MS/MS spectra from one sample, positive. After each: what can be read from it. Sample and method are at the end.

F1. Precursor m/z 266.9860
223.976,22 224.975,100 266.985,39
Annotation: Likely inorganic or metal-containing ion. Estimated probability 0.80. It comes off at 89.0 min.

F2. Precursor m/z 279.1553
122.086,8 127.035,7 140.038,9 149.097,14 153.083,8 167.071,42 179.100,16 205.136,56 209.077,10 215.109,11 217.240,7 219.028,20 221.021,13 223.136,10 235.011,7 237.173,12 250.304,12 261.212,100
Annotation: Small ions: 149.097 C10H13O+. It comes off at 89.6 min.

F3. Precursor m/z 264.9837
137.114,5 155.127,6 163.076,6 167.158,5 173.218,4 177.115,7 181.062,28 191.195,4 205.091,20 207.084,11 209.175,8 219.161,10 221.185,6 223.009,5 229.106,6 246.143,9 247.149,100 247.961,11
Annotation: Likely inorganic or metal-containing ion. A better scan would help confirm this. Estimated probability 0.78. It comes off at 89.1 min.

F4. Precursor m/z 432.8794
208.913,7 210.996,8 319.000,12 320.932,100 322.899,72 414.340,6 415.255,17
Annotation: Likely inorganic or metal-containing ion. A better scan would help confirm this. Estimated probability 0.76. It comes off at 89.7 min.

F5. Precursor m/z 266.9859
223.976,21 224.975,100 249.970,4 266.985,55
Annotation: Likely inorganic or metal-containing ion. Estimated probability 0.80. It comes off at 90.0 min.

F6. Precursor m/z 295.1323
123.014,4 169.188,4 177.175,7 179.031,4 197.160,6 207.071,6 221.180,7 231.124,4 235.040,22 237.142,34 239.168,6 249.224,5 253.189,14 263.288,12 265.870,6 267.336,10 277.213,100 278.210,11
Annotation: Ion formula probably C19H19O3+. A better scan would help confirm this. Much of the strong signal is not assigned to this ion. It comes off at 89.8 min.

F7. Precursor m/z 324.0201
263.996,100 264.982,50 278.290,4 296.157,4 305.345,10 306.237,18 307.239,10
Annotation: Likely inorganic or metal-containing ion. A better scan would help confirm this. Estimated probability 0.74. It comes off at 88.5 min.

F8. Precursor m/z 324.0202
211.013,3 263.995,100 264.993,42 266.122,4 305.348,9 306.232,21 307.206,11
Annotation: Likely inorganic or metal-containing ion. A better scan would help confirm this. Estimated probability 0.78. It comes off at 89.5 min.

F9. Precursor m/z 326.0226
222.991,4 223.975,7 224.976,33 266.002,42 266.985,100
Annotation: Likely inorganic or metal-containing ion. Estimated probability 0.80. It comes off at 89.4 min.

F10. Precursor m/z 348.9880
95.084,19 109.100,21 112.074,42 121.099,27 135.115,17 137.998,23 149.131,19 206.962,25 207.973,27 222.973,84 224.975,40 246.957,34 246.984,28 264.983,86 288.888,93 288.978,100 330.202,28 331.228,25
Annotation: Likely inorganic or metal-containing ion. Estimated probability 0.80. It comes off at 89.3 min.

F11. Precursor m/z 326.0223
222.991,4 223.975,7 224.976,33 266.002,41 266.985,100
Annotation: Likely inorganic or metal-containing ion. Estimated probability 0.80. It comes off at 88.3 min.

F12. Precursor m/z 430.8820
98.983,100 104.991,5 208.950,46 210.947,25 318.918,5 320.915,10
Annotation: Likely inorganic or metal-containing ion. Estimated probability 0.80. It comes off at 89.7 min.

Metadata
Organism: Homo sapiens
Mass spectrometer: LTQ Orbitrap Velos
Study design: Human Calu-3 lung cells were infected with pandemic H1N1 influenza virus (Cal04) or mock-infected, and lipids were profiled over a time course. Five biological replicates per condition and time point were collected.
Sample metadata: treatment: mock infection; method: lipidomics LC-MS/MS, positive mode, C18 column, LTQ Orbitrap Velos; extract: MPLEx chloroform/methanol, organic phase (lipids); material: cultured lung cells, lipid extract; strain: Calu-3; time: 12 h
Study: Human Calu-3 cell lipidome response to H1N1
